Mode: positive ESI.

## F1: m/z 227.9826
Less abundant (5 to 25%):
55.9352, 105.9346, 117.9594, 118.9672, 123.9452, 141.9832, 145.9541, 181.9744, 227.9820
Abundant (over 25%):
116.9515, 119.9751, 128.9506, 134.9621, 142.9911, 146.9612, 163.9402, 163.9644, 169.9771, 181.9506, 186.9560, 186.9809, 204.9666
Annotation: Likely inorganic or metal-containing ion. Elutes at 735 s.

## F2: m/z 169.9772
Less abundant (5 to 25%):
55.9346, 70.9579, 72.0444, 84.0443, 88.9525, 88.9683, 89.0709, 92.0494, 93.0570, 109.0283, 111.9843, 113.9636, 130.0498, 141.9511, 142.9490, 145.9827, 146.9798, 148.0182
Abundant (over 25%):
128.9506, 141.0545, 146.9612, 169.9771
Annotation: Likely iron adduct ion: FeC4H6N2O2+. Elutes at 733 s.

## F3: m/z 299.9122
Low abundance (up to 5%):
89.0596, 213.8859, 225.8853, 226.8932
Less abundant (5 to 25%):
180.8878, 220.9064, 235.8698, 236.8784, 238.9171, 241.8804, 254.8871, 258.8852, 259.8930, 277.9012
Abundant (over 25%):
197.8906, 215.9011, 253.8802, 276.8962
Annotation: Likely inorganic or metal-containing ion. Elutes at 734 s.

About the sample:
Source given for the study: built environment
Acquired on: Q Exactive
Study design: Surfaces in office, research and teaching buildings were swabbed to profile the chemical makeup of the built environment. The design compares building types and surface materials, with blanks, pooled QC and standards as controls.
Sample: extract: 50% ethanol; method: C18 positive ESI Q Exactive Plus
Data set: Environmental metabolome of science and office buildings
